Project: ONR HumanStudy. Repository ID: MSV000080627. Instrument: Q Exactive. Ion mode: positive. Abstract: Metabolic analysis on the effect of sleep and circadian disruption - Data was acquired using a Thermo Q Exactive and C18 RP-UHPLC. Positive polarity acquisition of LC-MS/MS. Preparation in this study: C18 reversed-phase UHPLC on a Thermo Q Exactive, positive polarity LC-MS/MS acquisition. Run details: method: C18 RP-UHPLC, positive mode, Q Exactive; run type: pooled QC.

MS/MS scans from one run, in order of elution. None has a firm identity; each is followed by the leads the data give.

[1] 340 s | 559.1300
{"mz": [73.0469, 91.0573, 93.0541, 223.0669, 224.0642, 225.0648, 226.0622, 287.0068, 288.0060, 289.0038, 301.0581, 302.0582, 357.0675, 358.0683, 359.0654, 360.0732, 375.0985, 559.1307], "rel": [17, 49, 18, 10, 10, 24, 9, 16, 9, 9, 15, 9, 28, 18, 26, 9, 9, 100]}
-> No annotation.

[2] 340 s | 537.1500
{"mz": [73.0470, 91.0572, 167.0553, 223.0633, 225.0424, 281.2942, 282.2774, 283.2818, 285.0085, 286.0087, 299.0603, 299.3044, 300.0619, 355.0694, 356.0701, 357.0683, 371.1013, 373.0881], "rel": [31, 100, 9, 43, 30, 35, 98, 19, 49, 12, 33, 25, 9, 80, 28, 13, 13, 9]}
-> Reads as siloxane background ion. (p = 0.95)

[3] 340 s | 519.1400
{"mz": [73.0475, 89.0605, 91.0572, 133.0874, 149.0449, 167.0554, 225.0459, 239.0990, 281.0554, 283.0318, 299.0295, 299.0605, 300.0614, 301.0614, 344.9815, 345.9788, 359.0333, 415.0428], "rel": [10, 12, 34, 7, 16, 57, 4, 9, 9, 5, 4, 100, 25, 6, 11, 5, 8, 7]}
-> Reads as siloxane background ion. (p = 0.95)

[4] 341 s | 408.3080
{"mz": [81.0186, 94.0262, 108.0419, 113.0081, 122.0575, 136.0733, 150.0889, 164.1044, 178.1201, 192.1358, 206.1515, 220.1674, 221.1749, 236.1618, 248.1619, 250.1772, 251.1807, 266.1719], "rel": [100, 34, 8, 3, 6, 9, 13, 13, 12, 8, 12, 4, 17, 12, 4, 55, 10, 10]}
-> Unassigned.

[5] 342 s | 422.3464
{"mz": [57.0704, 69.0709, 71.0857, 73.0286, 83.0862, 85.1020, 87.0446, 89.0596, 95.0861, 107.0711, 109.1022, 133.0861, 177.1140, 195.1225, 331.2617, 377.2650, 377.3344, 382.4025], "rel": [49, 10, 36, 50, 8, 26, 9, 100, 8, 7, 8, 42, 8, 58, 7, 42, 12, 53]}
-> Unassigned.

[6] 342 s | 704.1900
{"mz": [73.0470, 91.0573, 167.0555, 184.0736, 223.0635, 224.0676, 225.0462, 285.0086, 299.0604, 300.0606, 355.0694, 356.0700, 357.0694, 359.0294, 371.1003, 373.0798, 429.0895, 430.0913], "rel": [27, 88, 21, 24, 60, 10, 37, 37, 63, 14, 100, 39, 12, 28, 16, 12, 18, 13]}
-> Reads as siloxane background ion. (p = 0.95)

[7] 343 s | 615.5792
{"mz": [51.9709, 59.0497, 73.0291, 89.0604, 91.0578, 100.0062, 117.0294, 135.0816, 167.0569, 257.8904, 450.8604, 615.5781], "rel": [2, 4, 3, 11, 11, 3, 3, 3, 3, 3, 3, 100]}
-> Unknown.

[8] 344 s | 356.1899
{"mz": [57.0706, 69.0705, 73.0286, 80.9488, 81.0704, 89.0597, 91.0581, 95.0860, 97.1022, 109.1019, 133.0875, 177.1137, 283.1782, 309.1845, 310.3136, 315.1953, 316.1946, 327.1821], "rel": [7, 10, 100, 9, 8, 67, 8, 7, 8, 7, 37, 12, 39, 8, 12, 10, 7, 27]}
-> Ranked ion formulas (unconfirmed): C18H30NO4S+, score 0.49.

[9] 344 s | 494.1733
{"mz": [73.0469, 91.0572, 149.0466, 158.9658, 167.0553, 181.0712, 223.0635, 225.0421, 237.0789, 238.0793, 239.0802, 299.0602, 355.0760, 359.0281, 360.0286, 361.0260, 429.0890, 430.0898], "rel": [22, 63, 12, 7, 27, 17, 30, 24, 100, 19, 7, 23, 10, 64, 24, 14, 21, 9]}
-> Reads as siloxane background ion. (p = 0.95)

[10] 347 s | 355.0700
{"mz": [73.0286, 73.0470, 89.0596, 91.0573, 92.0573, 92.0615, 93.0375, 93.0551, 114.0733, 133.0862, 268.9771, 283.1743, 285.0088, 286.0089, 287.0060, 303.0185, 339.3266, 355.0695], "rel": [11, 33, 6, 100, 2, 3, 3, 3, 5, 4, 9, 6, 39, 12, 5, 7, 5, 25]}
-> Not annotated.

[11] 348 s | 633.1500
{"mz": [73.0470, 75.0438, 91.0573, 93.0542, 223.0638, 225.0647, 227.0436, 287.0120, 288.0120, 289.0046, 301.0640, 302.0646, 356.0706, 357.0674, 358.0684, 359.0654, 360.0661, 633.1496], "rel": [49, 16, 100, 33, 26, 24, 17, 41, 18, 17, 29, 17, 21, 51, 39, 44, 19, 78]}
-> Unassigned.

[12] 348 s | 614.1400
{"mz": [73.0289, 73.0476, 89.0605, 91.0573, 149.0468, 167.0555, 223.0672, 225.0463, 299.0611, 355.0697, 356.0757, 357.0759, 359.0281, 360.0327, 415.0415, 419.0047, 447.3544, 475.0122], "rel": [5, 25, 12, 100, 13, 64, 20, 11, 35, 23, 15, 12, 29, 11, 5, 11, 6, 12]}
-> Reads as siloxane background ion. (p = 0.95)

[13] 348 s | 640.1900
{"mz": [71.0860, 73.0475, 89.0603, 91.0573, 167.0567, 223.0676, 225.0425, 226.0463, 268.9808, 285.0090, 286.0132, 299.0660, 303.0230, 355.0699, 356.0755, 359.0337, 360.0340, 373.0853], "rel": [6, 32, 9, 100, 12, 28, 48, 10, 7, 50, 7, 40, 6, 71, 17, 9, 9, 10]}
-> Reads as siloxane background ion. (p = 0.95)

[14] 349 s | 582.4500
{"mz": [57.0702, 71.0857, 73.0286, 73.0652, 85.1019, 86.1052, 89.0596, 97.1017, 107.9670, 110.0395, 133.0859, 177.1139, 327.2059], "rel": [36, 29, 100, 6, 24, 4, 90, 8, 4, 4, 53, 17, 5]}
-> Not annotated.

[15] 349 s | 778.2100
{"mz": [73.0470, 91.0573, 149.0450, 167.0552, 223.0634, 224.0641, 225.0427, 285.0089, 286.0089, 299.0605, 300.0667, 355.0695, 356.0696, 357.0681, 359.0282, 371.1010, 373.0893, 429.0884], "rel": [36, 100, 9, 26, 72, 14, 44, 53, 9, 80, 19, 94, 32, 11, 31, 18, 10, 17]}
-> Reads as siloxane background ion. (p = 0.95)

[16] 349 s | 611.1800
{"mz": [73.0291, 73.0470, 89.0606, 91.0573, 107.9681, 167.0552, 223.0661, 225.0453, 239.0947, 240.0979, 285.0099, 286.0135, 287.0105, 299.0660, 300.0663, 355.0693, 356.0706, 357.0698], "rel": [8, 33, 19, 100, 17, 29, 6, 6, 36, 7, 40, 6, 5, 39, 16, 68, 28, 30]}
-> Reads as siloxane background ion. (p = 0.95)

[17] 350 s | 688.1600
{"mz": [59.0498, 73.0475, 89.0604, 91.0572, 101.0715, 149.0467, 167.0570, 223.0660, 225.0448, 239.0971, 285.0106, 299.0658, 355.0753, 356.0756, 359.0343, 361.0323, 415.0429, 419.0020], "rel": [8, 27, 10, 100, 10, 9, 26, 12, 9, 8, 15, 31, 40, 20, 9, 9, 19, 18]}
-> Reads as siloxane background ion. (p = 0.95)

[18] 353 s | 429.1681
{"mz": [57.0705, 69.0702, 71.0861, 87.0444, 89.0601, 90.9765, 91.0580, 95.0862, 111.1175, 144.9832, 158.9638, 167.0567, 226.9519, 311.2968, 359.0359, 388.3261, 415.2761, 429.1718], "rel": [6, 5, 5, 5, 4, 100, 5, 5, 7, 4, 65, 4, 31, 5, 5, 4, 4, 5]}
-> Not annotated.

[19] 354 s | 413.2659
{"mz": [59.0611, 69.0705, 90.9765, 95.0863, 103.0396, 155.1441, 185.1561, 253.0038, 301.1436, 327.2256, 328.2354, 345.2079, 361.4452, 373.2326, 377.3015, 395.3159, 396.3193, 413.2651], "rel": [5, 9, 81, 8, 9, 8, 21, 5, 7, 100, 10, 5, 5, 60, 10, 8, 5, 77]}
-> No annotation.

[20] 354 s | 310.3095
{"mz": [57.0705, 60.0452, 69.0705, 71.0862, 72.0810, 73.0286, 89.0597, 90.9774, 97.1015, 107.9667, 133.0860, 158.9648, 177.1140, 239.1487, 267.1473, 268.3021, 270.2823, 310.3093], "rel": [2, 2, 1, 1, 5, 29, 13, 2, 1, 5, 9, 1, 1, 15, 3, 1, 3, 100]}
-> Best ion formula, uncertain: C20H40NO+. The call may need more than this one scan.

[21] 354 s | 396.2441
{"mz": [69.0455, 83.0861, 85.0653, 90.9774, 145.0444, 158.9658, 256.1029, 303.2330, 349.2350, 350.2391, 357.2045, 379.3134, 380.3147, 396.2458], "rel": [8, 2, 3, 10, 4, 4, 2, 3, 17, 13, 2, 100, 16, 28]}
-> Losses from the precursor: CH2O2 to 350.2391.

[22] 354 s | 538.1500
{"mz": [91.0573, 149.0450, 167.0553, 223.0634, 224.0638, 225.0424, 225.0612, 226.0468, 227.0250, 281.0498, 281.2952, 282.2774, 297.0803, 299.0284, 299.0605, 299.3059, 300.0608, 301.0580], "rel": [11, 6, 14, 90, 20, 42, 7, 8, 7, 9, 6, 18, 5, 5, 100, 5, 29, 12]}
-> Reads as siloxane background ion. (p = 0.95)

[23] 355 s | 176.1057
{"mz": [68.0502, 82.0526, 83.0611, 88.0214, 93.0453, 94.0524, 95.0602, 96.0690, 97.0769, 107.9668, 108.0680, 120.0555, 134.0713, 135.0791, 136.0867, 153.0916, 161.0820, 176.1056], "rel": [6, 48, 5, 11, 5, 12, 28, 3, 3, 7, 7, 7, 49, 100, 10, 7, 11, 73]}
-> Best ion formula, uncertain: C11H14NO+. A better scan would help confirm this. (p = 0.80).
Assigned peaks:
- 68.0502 C4H6N+
- 135.0791 C9H11O+
- 176.1056 C11H14NO+ (precursor)

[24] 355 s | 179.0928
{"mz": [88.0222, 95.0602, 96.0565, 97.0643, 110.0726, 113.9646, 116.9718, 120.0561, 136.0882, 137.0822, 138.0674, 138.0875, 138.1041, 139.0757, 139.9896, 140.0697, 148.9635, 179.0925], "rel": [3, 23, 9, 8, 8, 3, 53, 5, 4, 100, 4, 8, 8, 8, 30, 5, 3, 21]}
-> Ion C8H11N4O+, likely [M+H]+ of C8H10N4O; structure open. (p = 0.81).
Assigned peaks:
- 95.0602 C5H7N2+
- 96.0565 C4H6N3+
- 97.0643 C6H9O+
- 120.0561 C6H6N3+
- 136.0882 C7H10N3+
- 137.0822 C6H9N4+
- 179.0925 C8H11N4O+ (precursor)

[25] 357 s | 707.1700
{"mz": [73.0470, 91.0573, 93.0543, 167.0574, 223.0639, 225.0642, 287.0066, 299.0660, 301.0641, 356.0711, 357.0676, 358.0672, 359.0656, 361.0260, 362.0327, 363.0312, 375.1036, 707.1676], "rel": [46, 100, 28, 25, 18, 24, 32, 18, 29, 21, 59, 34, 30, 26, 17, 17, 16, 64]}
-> No confident match or formula.
